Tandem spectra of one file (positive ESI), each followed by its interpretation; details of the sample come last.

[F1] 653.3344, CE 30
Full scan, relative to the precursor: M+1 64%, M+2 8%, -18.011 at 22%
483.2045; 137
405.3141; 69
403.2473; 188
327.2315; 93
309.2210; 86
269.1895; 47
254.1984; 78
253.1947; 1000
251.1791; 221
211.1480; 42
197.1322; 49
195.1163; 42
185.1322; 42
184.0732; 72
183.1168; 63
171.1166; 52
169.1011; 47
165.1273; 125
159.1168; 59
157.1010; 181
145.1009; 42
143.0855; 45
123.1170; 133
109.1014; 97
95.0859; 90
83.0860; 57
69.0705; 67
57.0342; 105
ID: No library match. No formula scored well. Low-mass fragments fit 171.1166 C13H15+, 159.1168 C12H15+, 157.1010 C12H13+, 123.1170 C9H15+, 109.1014 C8H13+, 95.0859 C7H11+, 83.0860 C6H11+, 69.0705 C5H9+. Retention time: 12.7 min.

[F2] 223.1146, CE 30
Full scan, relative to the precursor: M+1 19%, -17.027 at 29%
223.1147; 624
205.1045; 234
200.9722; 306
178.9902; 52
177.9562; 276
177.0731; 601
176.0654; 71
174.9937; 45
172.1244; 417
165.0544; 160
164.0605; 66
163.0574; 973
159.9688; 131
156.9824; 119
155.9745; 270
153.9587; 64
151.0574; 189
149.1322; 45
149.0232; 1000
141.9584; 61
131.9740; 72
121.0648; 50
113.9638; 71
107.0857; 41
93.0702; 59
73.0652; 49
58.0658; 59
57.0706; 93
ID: Best ion formula, uncertain: C13H19OS+. The call may need more than this one scan. Confidence 0.84. Retention time: 12.7 min.
Annotated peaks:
  223.1147: precursor
  205.1045: C13H17S+ (loss of H2O)
  177.0731: C11H13S+ (loss of C2H6O)
  172.1244: C13H16+•
  163.0574: C10H11S+ (loss of C3H8O)
  151.0574: C9H11S+ (loss of C4H8O)
  149.1322: C11H17+ (loss of C2H2OS)
  121.0648: C8H9O+
  107.0857: C8H11+
  93.0702: C7H9+
  73.0652: C4H9O+
  57.0706: C4H9+

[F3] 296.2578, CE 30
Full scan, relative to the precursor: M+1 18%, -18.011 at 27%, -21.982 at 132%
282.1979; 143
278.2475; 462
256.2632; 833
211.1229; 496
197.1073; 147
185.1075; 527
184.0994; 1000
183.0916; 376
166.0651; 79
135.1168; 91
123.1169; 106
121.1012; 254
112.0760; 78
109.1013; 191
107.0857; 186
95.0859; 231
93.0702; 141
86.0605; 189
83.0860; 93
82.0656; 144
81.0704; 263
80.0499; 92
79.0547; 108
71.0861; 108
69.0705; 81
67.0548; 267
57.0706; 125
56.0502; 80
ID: C18H34NO2+; most likely C18H33NO2 as [M+H]+. No structure assigned. Confidence 0.82. Retention time: 12.7 min.
Annotated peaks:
  278.2475: C18H32NO+ (loss of H2O)
  135.1168: C10H15+
  123.1169: C9H15+
  121.1012: C9H13+
  112.0760: C6H10NO+
  109.1013: C8H13+
  107.0857: C8H11+
  95.0859: C7H11+
  93.0702: C7H9+
  86.0605: C4H8NO+
  83.0860: C6H11+
  82.0656: C5H8N+
  81.0704: C6H9+
  80.0499: C5H6N+
  79.0547: C6H7+
  71.0861: C5H11+
  69.0705: C5H9+
  67.0548: C5H7+
  57.0706: C4H9+
  56.0502: C3H6N+

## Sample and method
Sample origin: Mus musculus
Acquired on: Thermo Q Exactive Orbitrap
Material: kidney
Treatment: unilateral ischemia-reperfusion (UIR)
Method: positive mode
Time: day 21 after surgery
Strain: C57BL/6
Sample: surgery: UIR
Study: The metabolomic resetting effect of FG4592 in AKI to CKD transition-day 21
